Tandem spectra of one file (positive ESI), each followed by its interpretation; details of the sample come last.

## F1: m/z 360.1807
149.0599, 1000 <C9H9O2+>
193.8735, 93
200.9883, 83
269.0992, 176
Assignment: Tentative composition C20H26NO5+. Eluted at 636 s.

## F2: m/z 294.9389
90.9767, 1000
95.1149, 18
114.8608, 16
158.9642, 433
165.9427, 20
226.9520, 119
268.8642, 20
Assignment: Reads as inorganic or metal-containing ion. Eluted at 835 s.

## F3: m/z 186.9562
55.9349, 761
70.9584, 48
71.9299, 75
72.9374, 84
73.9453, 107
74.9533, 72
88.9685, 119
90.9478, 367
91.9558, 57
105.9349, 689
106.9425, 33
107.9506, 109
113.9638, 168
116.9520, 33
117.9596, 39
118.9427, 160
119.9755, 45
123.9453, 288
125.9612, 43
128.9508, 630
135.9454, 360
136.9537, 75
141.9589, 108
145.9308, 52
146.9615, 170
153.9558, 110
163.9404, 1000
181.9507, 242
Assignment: Reads as inorganic or metal-containing ion. Eluted at 893 s.

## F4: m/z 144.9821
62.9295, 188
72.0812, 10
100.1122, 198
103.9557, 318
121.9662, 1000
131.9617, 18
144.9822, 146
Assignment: Reads as inorganic or metal-containing ion. Eluted at 802 s.

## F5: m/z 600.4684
56.0772, 18
63.9682, 19
87.0441, 48 <C4H7O2+>
89.0598, 1000 <C4H9O2+>
109.1134, 20
131.0704, 29
133.0861, 596 <C6H13O3+>
177.1120, 95 <C8H17O4+>
356.7459, 23
415.2532, 104 <C18H39O10+ (loss of C12H27N)>
Assignment: Likely Polidocanol, CCCCCCCCCCCCOCCOCCOCCOCCOCCOCCOCCOCCOCCO or a close isomer (C30H62O10, [M+NH4]+). Likely class: Organooxygen compounds. Eluted at 682 s.
Possible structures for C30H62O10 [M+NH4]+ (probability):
  0.86 Polidocanol, CCCCCCCCCCCCOCCOCCOCCOCCOCCOCCOCCOCCOCCO
  0.14 not listed

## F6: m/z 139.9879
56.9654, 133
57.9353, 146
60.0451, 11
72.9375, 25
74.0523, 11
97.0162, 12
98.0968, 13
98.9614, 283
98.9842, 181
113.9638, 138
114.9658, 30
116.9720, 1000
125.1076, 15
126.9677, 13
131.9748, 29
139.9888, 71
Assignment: Reads as inorganic or metal-containing ion. Eluted at 856 s.

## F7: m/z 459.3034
57.0704, 150 <C4H9+>
122.0932, 42
124.0706, 35
215.1852, 39
232.7935, 42
235.0517, 450 <C12H12O3P+>
291.1149, 567 <C16H20O3P+ (loss of C12H24)>
347.1776, 1000 <C20H28O3P+ (loss of C8H16)>
403.2404, 173 <C24H36O3P+ (loss of C4H8)>
412.7433, 44
Assignment: Ion C28H44O3P+, likely [M+H]+ of C28H43O3P; structure open. Likely class: Benzene and substituted derivatives. Eluted at 751 s.
Possible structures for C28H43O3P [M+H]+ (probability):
  0.49 bis(2,4-ditert-butylphenyl) hydrogen phosphite, CC(C)(C)c1ccc(OP(O)Oc2ccc(C(C)(C)C)cc2C(C)(C)C)c(C(C)(C)C)c1
  0.03 bis(3,5-ditert-butylphenyl) hydrogen phosphite, CC(C)(C)c1cc(OP(O)Oc2cc(C(C)(C)C)cc(C(C)(C)C)c2)cc(C(C)(C)C)c1
  0.03 bis(3,4-ditert-butylphenyl) hydrogen phosphite, CC(C)(C)c1ccc(OP(O)Oc2ccc(C(C)(C)C)c(C(C)(C)C)c2)cc1C(C)(C)C
  0.45 not listed

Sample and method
Mass spectrometer: Q Exactive
Preparation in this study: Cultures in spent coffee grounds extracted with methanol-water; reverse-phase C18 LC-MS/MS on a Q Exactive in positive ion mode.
Run type: pooled QC
Method: C18 positive mode Q Exactive
Dataset: Paenibacillus in spent coffee grounds
Tags: Paenibacillus, Coffee, Food
Accession: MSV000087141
